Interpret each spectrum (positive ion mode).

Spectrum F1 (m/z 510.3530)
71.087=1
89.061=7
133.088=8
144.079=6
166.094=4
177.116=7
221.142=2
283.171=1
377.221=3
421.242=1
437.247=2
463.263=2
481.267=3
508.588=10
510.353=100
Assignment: By mass alone: 89.061 C4H9O2+, 71.087 C5H11+. Commonly read as 89.061 (polyethylene glycol unit), though other structures fit. Observed at 557 s.

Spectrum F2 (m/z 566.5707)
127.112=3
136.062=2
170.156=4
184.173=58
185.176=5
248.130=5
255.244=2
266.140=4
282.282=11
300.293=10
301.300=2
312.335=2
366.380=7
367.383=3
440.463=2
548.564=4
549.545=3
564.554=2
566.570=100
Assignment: C35H72N3O2+; most likely C35H71N3O2 as [M+H]+. No structure assigned. Observed at 566 s.

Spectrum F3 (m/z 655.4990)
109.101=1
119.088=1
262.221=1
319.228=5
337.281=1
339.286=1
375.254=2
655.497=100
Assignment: Tentative composition C39H68NaO6+. This scan alone may not settle the call. Estimated probability 0.67. Observed at 601 s.

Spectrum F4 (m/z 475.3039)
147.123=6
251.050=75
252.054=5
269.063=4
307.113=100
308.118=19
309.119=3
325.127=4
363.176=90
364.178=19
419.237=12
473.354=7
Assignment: Precursor loses C4H8 to 419.237. Assigned ions: 419.237 C24H36O4P+, 363.176 C20H28O4P+, 307.113 C16H20O4P+. C28H44O4P+; most likely C28H43O4P as [M+H]+. No structure assigned. Class: Organic phosphoric acids and derivatives. Estimated probability 0.90. Observed at 604 s.
Ranked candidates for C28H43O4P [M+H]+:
bis(2,4-ditert-butylphenyl) hydrogen phosphate, CC(C)(C)c1ccc(OP(=O)(O)Oc2ccc(C(C)(C)C)cc2C(C)(C)C)c(C(C)(C)C)c1 0.30
bis(2,6-ditert-butylphenyl) hydrogen phosphate, CC(C)(C)c1cccc(C(C)(C)C)c1OP(=O)(O)Oc1c(C(C)(C)C)cccc1C(C)(C)C 0.07
CC(C)(C)CC(C)(C)c1ccc(OP(=O)(O)Oc2ccc(C(C)(C)CC(C)(C)C)cc2)cc1 0.04
bis(3,5-ditert-butylphenyl) hydrogen phosphate, CC(C)(C)c1cc(OP(=O)(O)Oc2cc(C(C)(C)C)cc(C(C)(C)C)c2)cc(C(C)(C)C)c1 0.03
something else 0.56

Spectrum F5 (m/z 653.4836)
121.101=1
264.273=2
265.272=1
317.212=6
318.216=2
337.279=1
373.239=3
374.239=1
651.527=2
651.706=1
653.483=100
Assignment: Tentative composition C39H66NaO6+. Observed at 607 s.

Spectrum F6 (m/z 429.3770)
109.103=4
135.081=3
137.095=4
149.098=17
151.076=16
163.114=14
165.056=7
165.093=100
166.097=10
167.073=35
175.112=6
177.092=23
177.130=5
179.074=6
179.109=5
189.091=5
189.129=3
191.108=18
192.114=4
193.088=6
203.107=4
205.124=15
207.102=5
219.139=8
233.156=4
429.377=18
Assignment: Main product ions: 177.092 C11H13O2+, 165.093 C10H13O2+. Tentative composition C29H49O2+. Estimated probability 0.58. Observed at 616 s.
Ranked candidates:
Cc1c(C)c2c(c(C)c1O)C=CC(C)(CCCC(C)CCCC(C)CCCC(C)C)O2 as [M+H]+ 0.30
Tocopherylquinone, CC1=C(C)C(=O)C(CCC(C)(O)CCCC(C)CCCC(C)CCCC(C)C)=C(C)C1=O as [M+H-H2O]+ 0.07
something else 0.63

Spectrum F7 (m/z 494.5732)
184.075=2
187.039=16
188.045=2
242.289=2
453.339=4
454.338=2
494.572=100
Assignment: Tentative composition C34H72N+. This scan alone may not settle the call. Observed at 620 s.

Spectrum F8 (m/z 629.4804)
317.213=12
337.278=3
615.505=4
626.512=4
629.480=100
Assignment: Tentative composition C37H66NaO6+. Observed at 626 s.

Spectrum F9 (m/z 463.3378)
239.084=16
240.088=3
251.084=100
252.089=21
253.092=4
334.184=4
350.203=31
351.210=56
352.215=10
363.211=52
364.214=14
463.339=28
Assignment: Peaks explained: 363.211 C23H27N2O2+, 351.210 C22H27N2O2+. [M+H]+ of C30H42N2O2; a weak lead is 1,4-bis(octylamino)anthracene-9,10-dione, CCCCCCCCNc1ccc(NCCCCCCCC)c2c1C(=O)c1ccccc1C2=O or something close to it. Class: Anthracenes. Estimated probability 0.52. Observed at 628 s.
Ranked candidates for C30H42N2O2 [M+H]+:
1,4-bis(octylamino)anthracene-9,10-dione, CCCCCCCCNc1ccc(NCCCCCCCC)c2c1C(=O)c1ccccc1C2=O 0.26
1,4-bis(2-ethylhexylamino)anthracene-9,10-dione, CCCCC(CC)CNc1ccc(NCC(CC)CCCC)c2c1C(=O)c1ccccc1C2=O 0.26
something else 0.48

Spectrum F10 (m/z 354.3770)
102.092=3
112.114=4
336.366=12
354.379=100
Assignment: Precursor loses H2O to 336.366. Assigned ions: 336.366 C23H46N+, 112.114 C7H14N+, 102.092 C5H12NO+. Tentative composition C23H48NO+. Estimated probability 0.68. Observed at 635 s.

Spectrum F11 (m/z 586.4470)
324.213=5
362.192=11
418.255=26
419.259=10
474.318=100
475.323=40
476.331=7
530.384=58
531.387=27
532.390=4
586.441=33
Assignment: Precursor loses C4H8 to 530.384. Fragments: 474.318 C28H45NO3P+, 418.255 C24H37NO3P+, 362.192 C20H29NO3P+. C36H61NO3P+; most likely C36H60NO3P as [M+H]+. No structure assigned. Class: Benzene and substituted derivatives. Estimated probability 0.81. Observed at 650 s.
Ranked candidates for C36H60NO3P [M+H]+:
CCCCN(CCCC)P(=O)(Oc1ccc(C(C)(C)C)cc1C(C)(C)C)Oc1ccc(C(C)(C)C)cc1C(C)(C)C (in silico) 0.11
CC(C)(C)c1cc(C(C)(C)C)c(OP(N)(=O)Oc2c(C(C)(C)C)cc(C(C)(C)C)cc2C(C)(C)C)c(C(C)(C)C)c1 (in silico) 0.03
something else 0.86

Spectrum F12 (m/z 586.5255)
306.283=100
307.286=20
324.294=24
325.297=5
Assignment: Main product ions: 324.294 C20H38NO2+, 306.283 C20H36NO+. C38H68NO3+; most likely C38H67NO3 as [M+H]+. No structure assigned. Class: Fatty Acyls. Estimated probability 0.89. Observed at 660 s.
Ranked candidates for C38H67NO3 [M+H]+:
CCCCCC=CCC=CCCCCCCCC(=O)NCCOC(=O)CCCCCCCC=CCC=CCCCCC (in silico) 0.17
CCCCCC=CCC=CCCCCCCCC(=O)N(CCO)C(=O)CCCCCCCC=CCC=CCCCCC 0.14
something else 0.69

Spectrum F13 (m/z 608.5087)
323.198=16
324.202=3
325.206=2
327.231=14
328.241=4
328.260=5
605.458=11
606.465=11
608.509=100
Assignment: C38H67NNaO3+; most likely C38H67NO3 as [M+Na]+. No structure assigned. Class: Fatty Acyls. This ion alone may not settle the call. Estimated probability 0.87. Observed at 661 s.

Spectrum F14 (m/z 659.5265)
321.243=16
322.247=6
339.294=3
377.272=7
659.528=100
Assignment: C39H72NaO6+; most likely C39H72O6 as [M+Na]+. No structure assigned. Class: Glycerolipids. This scan alone may not settle the call. Estimated probability 0.88. Observed at 672 s.
Ranked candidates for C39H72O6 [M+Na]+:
CCCCCCC(O)CC=CCCCCCCCC(=O)OCCCOC(=O)CCCCCCCC=CCC(O)CCCCCC 0.09
CCCCCCC(O)CC=CCCCCCCCC(=O)OCC(C)OC(=O)CCCCCCCC=CCC(O)CCCCCC 0.05
something else 0.86

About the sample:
Source given for the study: food metagenome
Acquired on: maXis
Preparation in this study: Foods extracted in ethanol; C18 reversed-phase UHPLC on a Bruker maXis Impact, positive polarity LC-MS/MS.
Run details: method: C18 RP-UHPLC, positive mode, maXis Impact; extract: ethanol; material: food; dose: 1x dilution
Dataset: FOOD Project - Plate 1
